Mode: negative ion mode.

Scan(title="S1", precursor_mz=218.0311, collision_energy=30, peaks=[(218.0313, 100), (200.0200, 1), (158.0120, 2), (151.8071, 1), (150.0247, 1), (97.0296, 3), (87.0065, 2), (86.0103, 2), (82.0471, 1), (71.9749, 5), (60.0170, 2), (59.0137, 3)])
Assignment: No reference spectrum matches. No confident formula. Losses from the precursor: H2O to 200.0200. By mass alone: 59.0137 C2H3O2-. RT 544 s.

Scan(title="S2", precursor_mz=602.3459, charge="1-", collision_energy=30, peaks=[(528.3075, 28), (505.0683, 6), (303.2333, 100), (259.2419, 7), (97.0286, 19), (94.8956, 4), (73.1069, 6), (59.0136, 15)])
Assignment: Probably LPC 20:4, C28H50NO7P, as [M+CH3COO]-. RT 547 s.
Peak assignments: 528.3075 C27H47NO7P- (C3H6O2 lost); 303.2333 C20H31O2-; 259.2419 C19H31-; 97.0286 C5H5O2-; 59.0136 C2H3O2-

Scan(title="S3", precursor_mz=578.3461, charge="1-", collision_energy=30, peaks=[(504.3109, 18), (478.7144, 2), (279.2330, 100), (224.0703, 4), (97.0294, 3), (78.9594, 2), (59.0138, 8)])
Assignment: Probably LPC 18:2, C26H50NO7P, as [M+CH3COO]-. RT 546 s.
Peak assignments: 504.3109 C25H47NO7P- (C3H6O2 lost); 279.2330 C18H31O2-; 59.0138 C2H3O2-

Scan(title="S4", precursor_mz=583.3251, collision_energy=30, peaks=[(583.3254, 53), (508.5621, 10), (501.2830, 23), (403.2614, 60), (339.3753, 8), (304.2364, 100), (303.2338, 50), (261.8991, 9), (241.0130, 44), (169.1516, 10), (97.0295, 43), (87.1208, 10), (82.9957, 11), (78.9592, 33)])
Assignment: Tentative composition C27H52O11P-. Class: Glycerophospholipids. The spectrum may be mixed. RT 552 s.
Peak assignments: 583.3254 C27H52O11P- precursor; 501.2830 C22H46O10P- (C5H6O lost); 403.2614 C21H40O5P-; 303.2338 C20H31O2-; 97.0295 C5H5O2-; 78.9592 O3P-

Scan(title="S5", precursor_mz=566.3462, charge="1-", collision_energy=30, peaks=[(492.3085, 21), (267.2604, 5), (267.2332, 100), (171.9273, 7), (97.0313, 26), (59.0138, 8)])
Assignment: Probably LPC 17:1, C25H50NO7P, as [M+CH3COO]-. RT 552 s.
Peak assignments: 492.3085 C24H47NO7P- (C3H6O2 lost); 267.2332 C17H31O2-; 59.0138 C2H3O2-

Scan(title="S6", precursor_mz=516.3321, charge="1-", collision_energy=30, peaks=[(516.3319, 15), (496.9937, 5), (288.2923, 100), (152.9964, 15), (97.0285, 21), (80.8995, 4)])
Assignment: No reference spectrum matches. Ranked ion formulas (unconfirmed): C23H51NO9P- 0.57. Under C23H51NO9P-: fragment formulas: 288.2923 C17H38NO2-, 152.9964 C3H6O5P-, 97.0285 C5H5O2-. RT 542 s.

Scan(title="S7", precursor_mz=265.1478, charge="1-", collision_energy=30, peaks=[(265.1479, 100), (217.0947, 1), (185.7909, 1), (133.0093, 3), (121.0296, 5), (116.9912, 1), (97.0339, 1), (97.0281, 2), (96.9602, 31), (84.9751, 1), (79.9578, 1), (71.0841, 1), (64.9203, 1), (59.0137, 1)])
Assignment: [M-H]- of C12H26O4S; probably Dodecyl sulfate, CCCCCCCCCCCCOS(=O)(=O)O or a near isomer. RT 540 s.
Candidates for C12H26O4S [M-H]-, with the chance of each: Dodecyl sulfate, CCCCCCCCCCCCOS(=O)(=O)O 0.73; something else 0.27
Peak assignments: 265.1479 C12H25O4S- precursor; 96.9602 HO4S-

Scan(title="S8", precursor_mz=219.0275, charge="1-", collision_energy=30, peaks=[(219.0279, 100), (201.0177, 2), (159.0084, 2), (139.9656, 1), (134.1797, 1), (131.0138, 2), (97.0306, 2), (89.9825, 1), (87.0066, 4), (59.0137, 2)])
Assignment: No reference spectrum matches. No confident formula. Losses from the precursor: H2O to 201.0177. By mass alone: 97.0306 C5H5O2-, 59.0137 C2H3O2-. RT 544 s.

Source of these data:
Species: Mus musculus
MS platform: Thermo Q Exactive Plus Orbitrap
Study design: Mouse N2A cells lacking Piezo1 were transfected with an empty tdTomato vector (mock), TMEM120A or TMEM120B. Lipid profiles were compared to test whether TMEM120A changes cellular lipid content, which could explain its inhibition of PIEZO2 channels.
Time: 48 hours after transfection
Material: Neuro2A cells
Method: negative ionization, reversed phase lipidomics
Strain: N2A Piezo1 knockout cell line
Sample metadata: chromatography: Reversed phase; Agilent InfinityLab Poroshell 120 EC-C18 (100 x 3mm,2.7um)
Dataset: Analysis of lipid profiles of N2A-Pz1-KO cells expressing tdTOMATO-vector (mock), TMEM120A, or TMEM120B
